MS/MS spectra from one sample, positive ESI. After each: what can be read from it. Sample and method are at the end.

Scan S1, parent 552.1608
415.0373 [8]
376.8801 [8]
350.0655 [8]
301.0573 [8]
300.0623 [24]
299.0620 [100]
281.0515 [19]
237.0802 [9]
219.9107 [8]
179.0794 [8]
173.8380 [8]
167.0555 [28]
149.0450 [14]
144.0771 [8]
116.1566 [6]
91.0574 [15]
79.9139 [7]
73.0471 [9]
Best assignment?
Low-mass fragments fit 149.0450 C5H9O5+, 144.0771 C5H10N3O2+. RT 7.8 min.

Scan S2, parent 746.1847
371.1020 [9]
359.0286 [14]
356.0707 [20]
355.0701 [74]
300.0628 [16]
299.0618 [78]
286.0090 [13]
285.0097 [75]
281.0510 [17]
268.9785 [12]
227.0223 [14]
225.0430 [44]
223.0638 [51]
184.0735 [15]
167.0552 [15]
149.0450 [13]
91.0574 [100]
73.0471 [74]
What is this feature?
Low-mass fragments fit 149.0450 C5H9O5+. RT 8.1 min.

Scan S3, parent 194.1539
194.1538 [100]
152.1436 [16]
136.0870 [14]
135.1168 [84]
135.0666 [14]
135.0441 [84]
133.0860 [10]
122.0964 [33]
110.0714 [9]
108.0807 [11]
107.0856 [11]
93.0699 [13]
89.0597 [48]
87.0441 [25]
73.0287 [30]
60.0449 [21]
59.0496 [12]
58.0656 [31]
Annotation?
C12H20NO+; most likely C12H19NO as [M+H]+. No structure assigned. RT 8.1 min.

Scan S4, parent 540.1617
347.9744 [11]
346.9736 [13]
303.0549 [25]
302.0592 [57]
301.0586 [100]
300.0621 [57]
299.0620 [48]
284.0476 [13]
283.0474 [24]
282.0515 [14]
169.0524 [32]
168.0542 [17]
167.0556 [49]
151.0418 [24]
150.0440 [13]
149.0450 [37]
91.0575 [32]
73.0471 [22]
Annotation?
Low-mass fragments fit 149.0450 C5H9O5+. RT 8.2 min.

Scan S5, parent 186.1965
186.1965 [45] [precursor]
169.1700 [28] [C10H21N2+]
163.9651 [26]
143.1544 [16] [C8H19N2+]
141.9836 [16]
141.1386 [29] [C8H17N2+]
134.9624 [25]
119.9752 [90]
118.9674 [60]
117.9595 [47]
116.9518 [62]
115.1231 [86] [C6H15N2+]
100.9568 [18]
100.1122 [51] [C6H14N+]
98.0965 [92] [C6H12N+]
86.0840 [13]
72.0811 [100] [C4H10N+]
70.0655 [36] [C4H8N+]
Annotation?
C10H24N3+; most likely C10H23N3 as [M+H]+. No structure assigned. (p = 0.86). RT 8.2 min.

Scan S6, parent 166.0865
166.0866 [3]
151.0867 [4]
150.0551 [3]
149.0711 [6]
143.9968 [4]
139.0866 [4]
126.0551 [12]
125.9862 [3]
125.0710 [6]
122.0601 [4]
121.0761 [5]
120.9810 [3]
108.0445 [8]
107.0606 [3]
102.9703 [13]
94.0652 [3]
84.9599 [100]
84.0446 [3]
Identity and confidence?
Best ion formula, uncertain: C9H12NO2+. May be an in-source fragment. Some main peaks are unassigned, so the spectrum may be mixed. RT 8.8 min.

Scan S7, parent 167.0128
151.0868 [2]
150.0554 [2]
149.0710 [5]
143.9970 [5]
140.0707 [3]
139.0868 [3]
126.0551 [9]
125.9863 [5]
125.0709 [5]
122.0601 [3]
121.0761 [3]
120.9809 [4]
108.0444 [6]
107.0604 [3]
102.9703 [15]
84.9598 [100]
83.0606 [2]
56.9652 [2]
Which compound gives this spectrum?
Reads as calcium adduct ion (CaC5H7N2O2+). (p = 0.65). RT 9.9 min.

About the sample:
Instrument: Q Exactive
Run type: blank
Method: solvent blank
MassIVE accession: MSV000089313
